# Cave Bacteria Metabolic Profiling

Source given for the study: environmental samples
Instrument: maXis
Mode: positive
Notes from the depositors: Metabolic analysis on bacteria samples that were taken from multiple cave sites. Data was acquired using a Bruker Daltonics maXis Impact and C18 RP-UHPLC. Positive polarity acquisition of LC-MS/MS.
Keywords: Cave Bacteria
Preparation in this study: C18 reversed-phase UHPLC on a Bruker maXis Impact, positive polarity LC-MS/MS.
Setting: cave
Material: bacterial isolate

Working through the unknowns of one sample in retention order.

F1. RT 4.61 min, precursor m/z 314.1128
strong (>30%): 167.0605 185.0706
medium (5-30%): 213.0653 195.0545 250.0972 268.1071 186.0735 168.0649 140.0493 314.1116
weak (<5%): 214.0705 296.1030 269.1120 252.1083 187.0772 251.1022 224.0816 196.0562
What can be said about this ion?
Peaks explained: 213.0653 C12H9N2O2+, 185.0706 C11H9N2O+, 167.0605 C11H7N2+. [M+H]+ of C16H15N3O4; best candidate, uncertain: CC(O)C(NC(=O)c1cc2c(cn1)[nH]c1ccccc12)C(=O)O.
Possible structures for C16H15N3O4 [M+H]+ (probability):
CC(O)C(NC(=O)c1cc2c(cn1)[nH]c1ccccc12)C(=O)O 61%
CC(O)C(NC(=O)c1nccc2c1[nH]c1ccccc12)C(=O)O (in silico) 4%
none of these 35%

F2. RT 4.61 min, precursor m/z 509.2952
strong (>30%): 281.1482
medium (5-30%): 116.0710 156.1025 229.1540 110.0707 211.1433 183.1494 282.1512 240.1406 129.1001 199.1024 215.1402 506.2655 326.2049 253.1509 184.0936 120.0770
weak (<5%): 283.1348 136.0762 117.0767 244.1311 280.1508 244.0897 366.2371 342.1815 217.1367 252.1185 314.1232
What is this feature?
C25H41N4O7+; most likely C25H40N4O7 as [M+H]+. No structure assigned. This scan alone may not settle the call.

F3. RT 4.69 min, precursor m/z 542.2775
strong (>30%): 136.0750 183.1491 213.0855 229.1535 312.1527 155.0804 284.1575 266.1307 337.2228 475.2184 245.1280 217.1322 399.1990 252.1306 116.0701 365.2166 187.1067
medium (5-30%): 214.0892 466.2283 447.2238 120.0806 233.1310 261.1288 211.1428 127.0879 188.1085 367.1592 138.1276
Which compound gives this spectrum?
Ranked ion formulas (unconfirmed): C31H41KN3O3+ (100% of fragment height). If right, neutral C31H41N3O3, [M+K]+. Assuming C31H41KN3O3+: fragment formulas: 312.1527 C21H18N3+, 229.1535 C11H21N2O3+, 183.1491 C10H19N2O+, 136.0750 C8H10NO+.

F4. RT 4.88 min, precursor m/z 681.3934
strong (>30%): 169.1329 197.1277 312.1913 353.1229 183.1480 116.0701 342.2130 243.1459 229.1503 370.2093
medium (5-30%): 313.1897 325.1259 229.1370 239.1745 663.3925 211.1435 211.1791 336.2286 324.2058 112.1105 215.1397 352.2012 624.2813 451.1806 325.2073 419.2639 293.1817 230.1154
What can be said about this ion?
Low-mass fragments fit 116.0701 C5H10NO2+, 112.1105 C7H14N+.

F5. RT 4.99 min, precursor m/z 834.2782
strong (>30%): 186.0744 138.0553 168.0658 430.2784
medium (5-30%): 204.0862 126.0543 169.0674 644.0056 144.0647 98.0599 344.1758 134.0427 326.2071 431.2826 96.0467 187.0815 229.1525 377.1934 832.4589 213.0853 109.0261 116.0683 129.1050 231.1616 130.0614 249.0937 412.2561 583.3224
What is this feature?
Fragment formulas: 168.0658 C8H10NO3+, 138.0553 C7H8NO2+. C31H54N3O19P2+; most likely C31H53N3O19P2 as [M+H]+. No structure assigned.
Possible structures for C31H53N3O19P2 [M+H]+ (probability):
UDP-3-O-[(3R)-3-hydroxytetradecanoyl]-N-acetyl-glucosamine, CCCCCCCCCCCC(O)CC(=O)OC1C(O)C(CO)OC(OP(=O)(O)OP(=O)(O)OCC2OC(n3ccc(=O)[nH]c3=O)C(O)C2O)C1NC(C)=O 53%
CCCCCCCCCCCC(O)CC(=O)OC1C(O)C(CO)OC(OP(=O)(OCC2OC(n3ccc(=O)[nH]c3=O)C(O)C2O)OP(=O)(O)O)C1NC(C)=O 7%
none of these 40%

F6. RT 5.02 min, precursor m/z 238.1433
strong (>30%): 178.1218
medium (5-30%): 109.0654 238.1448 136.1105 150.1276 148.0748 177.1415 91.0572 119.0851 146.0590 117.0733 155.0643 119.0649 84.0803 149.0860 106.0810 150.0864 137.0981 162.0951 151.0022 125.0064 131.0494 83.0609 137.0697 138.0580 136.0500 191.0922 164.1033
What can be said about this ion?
Fragment formulas: 178.1218 C11H16NO+, 150.1276 C10H16N+, 136.1105 C9H14N+, 109.0654 C7H9O+. Tentative composition C13H20NO3+.

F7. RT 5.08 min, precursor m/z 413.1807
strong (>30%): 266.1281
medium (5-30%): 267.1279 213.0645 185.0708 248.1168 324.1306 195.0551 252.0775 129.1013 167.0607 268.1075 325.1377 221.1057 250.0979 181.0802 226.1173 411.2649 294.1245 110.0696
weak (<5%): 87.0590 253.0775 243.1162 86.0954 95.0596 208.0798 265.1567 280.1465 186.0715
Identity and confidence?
Peaks explained: 266.1281 C16H16N3O+, 185.0708 C11H9N2O+. [M+H]+ of C21H24N4O5; probably CC(C)C(NC(=O)c1cc2c(cn1)[nH]c1ccccc12)C(=O)NC(C(=O)O)C(C)O or a near isomer.
Possible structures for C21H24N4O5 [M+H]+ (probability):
CC(C)C(NC(=O)c1cc2c(cn1)[nH]c1ccccc12)C(=O)NC(C(=O)O)C(C)O 71%
none of these 29%

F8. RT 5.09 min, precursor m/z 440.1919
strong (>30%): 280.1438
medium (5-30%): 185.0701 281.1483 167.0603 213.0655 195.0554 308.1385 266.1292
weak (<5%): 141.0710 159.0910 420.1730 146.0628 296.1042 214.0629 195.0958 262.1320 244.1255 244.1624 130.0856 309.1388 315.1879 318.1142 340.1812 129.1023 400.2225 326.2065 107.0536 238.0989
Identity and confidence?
Fragment formulas: 185.0701 C11H9N2O+, 167.0603 C11H7N2+. C22H26N5O5+; most likely C22H25N5O5 as [M+H]+. No structure assigned.
Possible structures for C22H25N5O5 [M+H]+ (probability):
CC(C)CC(NC(=O)c1cc2c(cn1)[nH]c1ccccc12)C(=O)NC(CC(N)=O)C(=O)O (in silico) 18%
none of these 82%
